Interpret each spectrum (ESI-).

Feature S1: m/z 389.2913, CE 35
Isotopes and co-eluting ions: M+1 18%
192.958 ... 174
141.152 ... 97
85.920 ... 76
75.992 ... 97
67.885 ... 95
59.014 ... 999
Best ion formula, uncertain: C21H41O6-. RT = 16.8 min.
Fragment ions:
- 59.014 C2H3O2-

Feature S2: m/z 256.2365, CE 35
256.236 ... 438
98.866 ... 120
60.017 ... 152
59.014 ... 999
Ion formula C16H31O2-; adduct and structure open. The selected precursor is its M+1 isotope peak. RT = 16.7 min

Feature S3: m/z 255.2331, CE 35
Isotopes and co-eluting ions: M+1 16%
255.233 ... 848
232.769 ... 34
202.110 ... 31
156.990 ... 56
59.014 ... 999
Likely formula C16H32O2 ([M-H]-, ion C16H31O2-). RT = 16.7 min.
Chance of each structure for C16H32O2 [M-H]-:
- Tetradecyl acetate, CCCCCCCCCCCCCCOC(C)=O 22%
- other 78%
Fragment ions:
- 59.014 C2H3O2-
- 255.233 precursor

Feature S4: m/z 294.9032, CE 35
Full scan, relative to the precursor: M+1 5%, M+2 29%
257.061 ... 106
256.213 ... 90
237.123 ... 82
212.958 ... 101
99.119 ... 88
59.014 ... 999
Reads as salt cluster ion (C4H6O8ClK2-). A better scan would help confirm this. RT = 16.8 min

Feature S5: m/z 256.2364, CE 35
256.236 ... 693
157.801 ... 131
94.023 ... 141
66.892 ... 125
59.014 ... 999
Ion formula C16H31O2-; adduct and structure open. The selected precursor is its M+1 isotope peak. RT = 16.8 min

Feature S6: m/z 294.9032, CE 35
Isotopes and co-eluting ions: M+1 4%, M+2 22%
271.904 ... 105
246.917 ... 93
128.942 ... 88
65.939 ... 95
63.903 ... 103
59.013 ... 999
Reads as inorganic or metal-containing ion. RT = 16.7 min

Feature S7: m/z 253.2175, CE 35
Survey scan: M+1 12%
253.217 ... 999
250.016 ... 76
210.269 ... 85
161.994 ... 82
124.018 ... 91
Best ion formula, uncertain: C16H29O2-. RT = 16.8 min

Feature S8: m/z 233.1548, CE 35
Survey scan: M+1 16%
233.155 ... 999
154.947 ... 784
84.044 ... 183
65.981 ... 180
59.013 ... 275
Best ion formula, uncertain: C15H21O2-. RT = 16.7 min

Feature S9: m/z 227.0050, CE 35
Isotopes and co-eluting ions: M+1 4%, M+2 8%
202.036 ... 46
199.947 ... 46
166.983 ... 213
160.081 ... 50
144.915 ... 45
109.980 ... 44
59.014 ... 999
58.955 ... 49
Mass differences fit C2H4O2 to 166.983. Ranked ion formulas (unconfirmed): C8H8N2O2PS- (score 0.17, explains 61%); C6H11O5S2- (score 0.13, explains 53%). RT = 16.8 min

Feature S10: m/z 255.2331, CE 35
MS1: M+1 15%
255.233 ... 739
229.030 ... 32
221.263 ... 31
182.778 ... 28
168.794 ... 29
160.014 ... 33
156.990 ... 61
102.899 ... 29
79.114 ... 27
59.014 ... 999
Likely formula C16H32O2 ([M-H]-, ion C16H31O2-). RT = 16.8 min.
Fragment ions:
- 59.014 C2H3O2-
- 255.233 precursor

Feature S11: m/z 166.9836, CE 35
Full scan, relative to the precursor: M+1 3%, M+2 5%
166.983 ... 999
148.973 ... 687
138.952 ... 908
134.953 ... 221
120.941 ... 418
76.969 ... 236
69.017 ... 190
Reads as inorganic or metal-containing ion. RT = 16.8 min

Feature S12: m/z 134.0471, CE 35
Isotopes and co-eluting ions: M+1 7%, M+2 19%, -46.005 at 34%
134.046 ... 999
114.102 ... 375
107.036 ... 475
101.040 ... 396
Best ion formula, uncertain: C5H4N5-. RT = 16.8 min

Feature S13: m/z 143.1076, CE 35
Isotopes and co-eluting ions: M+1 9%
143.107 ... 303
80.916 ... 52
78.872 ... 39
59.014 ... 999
Likely formula C8H16O2 ([M-H]-, ion C8H15O2-). RT = 16.7 min.
Chance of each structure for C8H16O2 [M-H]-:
- Hexyl acetate, CCCCCCOC(C)=O 25%
- other 75%
Fragment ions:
- 59.014 C2H3O2- loss of C6H12
- 143.107 precursor

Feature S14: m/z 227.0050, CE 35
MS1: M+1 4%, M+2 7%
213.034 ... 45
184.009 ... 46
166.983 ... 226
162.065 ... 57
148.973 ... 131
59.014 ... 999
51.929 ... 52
Mass differences fit C2H4O2 to 166.983. Ranked ion formulas (unconfirmed): C6H11O5S2- (score 0.13, explains 54%). RT = 16.7 min

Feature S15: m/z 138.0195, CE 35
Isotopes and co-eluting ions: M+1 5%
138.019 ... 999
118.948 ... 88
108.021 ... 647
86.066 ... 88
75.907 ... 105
Likely formula C6H5NO3 ([M-H]-, ion C6H4NO3-). RT = 16.8 min

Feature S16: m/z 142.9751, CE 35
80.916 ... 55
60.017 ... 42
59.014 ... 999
Best ion formula, uncertain: C2H4ClO5-. This ion alone may not settle the call. The spectrum may be mixed. RT = 16.8 min

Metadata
Species: Vibrio cholerae
Instrument: Thermo Fusion Orbitrap
Run details: material: bacterial cells; strain: N16961 background; method: hilic neg; factor: mutanat; sample source: Bacterial origin
Title: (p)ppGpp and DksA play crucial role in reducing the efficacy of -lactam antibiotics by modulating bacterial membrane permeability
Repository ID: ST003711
